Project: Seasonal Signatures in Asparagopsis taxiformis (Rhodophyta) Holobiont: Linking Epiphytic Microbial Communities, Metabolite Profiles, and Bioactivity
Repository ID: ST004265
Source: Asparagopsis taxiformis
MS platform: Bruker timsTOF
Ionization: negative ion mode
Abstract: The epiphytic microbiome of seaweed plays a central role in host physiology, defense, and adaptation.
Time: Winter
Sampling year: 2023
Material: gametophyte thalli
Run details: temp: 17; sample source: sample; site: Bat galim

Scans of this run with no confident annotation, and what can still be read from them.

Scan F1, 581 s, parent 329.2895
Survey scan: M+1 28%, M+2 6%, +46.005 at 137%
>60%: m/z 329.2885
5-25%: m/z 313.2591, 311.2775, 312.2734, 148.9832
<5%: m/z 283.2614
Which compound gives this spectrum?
Tentative composition C20H41OS-. This scan alone may not settle the call.

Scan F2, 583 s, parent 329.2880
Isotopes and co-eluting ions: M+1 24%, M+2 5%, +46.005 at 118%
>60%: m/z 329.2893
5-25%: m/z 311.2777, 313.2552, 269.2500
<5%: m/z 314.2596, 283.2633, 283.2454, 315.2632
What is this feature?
Tentative composition C20H41OS-. This scan alone may not settle the call.

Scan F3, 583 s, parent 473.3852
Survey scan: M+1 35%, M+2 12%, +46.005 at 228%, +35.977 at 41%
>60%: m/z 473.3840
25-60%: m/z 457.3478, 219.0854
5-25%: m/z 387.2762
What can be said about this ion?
Tentative composition C27H53O6-. Another ion of the same compound would help confirm this.

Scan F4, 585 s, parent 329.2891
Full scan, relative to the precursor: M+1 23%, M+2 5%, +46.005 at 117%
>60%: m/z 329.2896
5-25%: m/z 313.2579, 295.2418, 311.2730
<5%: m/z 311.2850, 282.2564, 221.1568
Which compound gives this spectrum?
Tentative composition C20H41OS-. This scan alone may not settle the call.

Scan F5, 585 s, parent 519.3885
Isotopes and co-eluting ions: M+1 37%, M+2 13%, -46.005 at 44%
>60%: m/z 473.3865 [C27H53O6-]
25-60%: m/z 474.3900
5-25%: m/z 475.3901, 112.9846, 126.9066, 519.3881 [precursor]
Annotation?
Tentative composition C28H55O8-. Confidence 0.60.

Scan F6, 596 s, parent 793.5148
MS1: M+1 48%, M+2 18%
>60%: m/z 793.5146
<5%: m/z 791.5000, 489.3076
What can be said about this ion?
The ion is C41H77O12S-. This scan alone may not settle the call.

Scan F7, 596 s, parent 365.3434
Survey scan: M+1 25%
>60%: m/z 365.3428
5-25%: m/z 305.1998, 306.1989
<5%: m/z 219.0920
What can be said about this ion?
Tentative composition C24H45O2-.

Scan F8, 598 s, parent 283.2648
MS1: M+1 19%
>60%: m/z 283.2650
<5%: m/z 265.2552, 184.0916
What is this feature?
The ion is C18H35O2-. This scan alone may not settle the call.

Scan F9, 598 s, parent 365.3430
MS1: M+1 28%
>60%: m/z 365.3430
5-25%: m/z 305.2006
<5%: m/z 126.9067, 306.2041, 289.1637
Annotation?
The ion is C24H45O2-. This scan alone may not settle the call.

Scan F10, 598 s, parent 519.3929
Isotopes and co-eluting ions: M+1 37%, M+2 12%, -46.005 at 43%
>60%: m/z 473.3853 [C27H53O6-]
25-60%: m/z 474.3886
5-25%: m/z 336.3284, 475.3847
Identity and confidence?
The ion is C28H55O8-. This scan alone may not settle the call. Confidence 0.91.

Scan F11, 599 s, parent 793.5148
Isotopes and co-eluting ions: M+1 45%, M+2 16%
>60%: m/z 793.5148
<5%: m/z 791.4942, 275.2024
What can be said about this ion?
The ion is C41H77O12S-. This scan alone may not settle the call.

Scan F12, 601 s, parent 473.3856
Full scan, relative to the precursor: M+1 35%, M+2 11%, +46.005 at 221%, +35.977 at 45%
>60%: m/z 473.3835 [precursor]
25-60%: m/z 219.0883 [C9H15O6-]
5-25%: m/z 388.2756, 459.3563
Identity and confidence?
Tentative composition C27H53O6-. Another ion of the same compound would help confirm this. Confidence 0.75.

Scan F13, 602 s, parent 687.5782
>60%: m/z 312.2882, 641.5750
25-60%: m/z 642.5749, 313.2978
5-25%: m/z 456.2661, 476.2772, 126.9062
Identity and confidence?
Tentative composition C40H79O8-. This scan alone may not settle the call. Some main peaks are unassigned, so the spectrum may be mixed. The spectrum may be mixed.

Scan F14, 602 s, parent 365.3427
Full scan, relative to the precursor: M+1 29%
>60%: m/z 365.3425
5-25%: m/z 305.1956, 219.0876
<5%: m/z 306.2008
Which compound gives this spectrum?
Tentative composition C24H45O2-.

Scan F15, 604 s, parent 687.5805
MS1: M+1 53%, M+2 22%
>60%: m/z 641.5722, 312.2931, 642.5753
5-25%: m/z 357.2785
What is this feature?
Tentative composition C40H79O8-. This scan alone may not settle the call.

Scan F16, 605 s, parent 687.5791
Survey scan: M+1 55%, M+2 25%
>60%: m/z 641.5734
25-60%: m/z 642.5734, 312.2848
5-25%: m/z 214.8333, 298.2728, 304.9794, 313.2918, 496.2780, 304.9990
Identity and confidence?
Tentative composition C40H79O8-. This scan alone may not settle the call.
